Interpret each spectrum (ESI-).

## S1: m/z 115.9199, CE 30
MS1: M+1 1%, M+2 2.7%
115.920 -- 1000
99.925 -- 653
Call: Reads as inorganic or metal-containing ion. (p = 0.80). RT 15.2 min.

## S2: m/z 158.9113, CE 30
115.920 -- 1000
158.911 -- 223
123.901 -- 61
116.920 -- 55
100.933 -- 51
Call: Reads as inorganic or metal-containing ion. (p = 0.80) The spectrum may be mixed. RT 15.2 min.

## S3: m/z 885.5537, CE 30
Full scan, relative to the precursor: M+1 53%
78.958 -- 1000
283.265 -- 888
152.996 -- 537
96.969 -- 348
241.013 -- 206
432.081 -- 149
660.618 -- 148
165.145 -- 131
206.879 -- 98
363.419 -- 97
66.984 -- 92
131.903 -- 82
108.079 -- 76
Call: Best ion formula, uncertain: C47H82O13P-. A better scan would help confirm this. RT 15.2 min.

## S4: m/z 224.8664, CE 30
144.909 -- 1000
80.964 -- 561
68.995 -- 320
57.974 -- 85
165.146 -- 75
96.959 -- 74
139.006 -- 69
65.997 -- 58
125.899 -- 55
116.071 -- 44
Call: Reads as inorganic or metal-containing ion. (p = 0.80). RT 15.2 min.

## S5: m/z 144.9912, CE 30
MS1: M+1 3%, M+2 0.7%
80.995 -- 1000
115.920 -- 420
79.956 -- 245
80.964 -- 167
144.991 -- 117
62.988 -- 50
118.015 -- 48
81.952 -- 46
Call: Reads as inorganic or metal-containing ion. (p = 0.80). RT 15.2 min.

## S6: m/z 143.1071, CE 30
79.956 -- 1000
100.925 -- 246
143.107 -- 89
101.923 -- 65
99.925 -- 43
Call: Reads as inorganic or metal-containing ion. (p = 0.80) The spectrum may be mixed. RT 15.2 min.

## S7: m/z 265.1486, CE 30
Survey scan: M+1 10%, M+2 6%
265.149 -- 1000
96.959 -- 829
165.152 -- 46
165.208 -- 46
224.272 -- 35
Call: The ion is C12H25O4S-. A better scan would help confirm this. RT 15.2 min.

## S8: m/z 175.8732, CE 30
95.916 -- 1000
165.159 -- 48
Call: Reads as inorganic or metal-containing ion. (p = 0.65). RT 15.2 min.

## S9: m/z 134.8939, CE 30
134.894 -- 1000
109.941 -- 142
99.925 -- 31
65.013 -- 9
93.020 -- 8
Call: Reads as inorganic or metal-containing ion. (p = 0.80). RT 15.2 min.

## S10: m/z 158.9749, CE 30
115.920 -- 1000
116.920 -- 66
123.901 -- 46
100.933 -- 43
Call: Reads as inorganic or metal-containing ion. (p = 0.80) The spectrum may be mixed. RT 15.2 min.

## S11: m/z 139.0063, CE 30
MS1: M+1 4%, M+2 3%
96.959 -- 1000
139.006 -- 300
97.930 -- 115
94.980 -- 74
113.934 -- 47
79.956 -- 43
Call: C3H7O4S-; most likely C3H8O4S as [M-H]-. No structure assigned. RT 15.2 min.

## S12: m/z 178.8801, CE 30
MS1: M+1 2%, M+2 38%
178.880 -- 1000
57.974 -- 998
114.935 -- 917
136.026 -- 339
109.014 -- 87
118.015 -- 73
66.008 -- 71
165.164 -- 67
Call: Reads as inorganic or metal-containing ion. (p = 0.80). RT 15.2 min.

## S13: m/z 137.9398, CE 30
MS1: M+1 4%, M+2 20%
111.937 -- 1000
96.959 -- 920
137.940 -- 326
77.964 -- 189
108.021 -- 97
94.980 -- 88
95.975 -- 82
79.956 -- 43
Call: Reads as inorganic or metal-containing ion. (p = 0.80). RT 15.2 min.

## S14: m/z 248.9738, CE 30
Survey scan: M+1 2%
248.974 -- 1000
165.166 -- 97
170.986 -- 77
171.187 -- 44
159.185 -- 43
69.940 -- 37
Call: Reads as inorganic or metal-containing ion. A better scan would help confirm this. (p = 0.78). RT 15.2 min.

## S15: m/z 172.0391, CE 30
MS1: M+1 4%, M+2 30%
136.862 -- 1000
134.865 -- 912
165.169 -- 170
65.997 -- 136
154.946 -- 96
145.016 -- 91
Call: Reads as inorganic or metal-containing ion. A better scan would help confirm this. (p = 0.78). RT 15.2 min.

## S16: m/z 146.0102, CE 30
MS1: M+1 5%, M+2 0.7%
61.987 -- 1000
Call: Reads as inorganic or metal-containing ion. A better scan would help confirm this. (p = 0.78). RT 15.2 min.

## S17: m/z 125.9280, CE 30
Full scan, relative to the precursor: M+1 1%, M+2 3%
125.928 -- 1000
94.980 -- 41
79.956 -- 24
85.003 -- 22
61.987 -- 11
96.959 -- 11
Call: Reads as inorganic or metal-containing ion. (p = 0.80). RT 15.2 min.

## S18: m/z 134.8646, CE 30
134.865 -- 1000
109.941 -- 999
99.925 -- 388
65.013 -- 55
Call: Reads as inorganic or metal-containing ion. (p = 0.80) The spectrum may be mixed. RT 15.2 min.

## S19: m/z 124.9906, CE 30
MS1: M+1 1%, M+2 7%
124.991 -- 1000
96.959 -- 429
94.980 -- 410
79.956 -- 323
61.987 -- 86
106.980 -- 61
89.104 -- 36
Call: Reads as inorganic or metal-containing ion. (p = 0.80). RT 15.2 min.

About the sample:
Sample origin: Homo sapiens
Instrument: Thermo Q Exactive Orbitrap
This injection: time: 24 h; method: negative mode, reversed phase; treatment: normoxia (control); strain: 5637 bladder cancer cell line; material: cultured cells; chromatography: Reversed phase; Acquity UPLC HSS T3 (150 x 2.1mm,1.8um)
Study: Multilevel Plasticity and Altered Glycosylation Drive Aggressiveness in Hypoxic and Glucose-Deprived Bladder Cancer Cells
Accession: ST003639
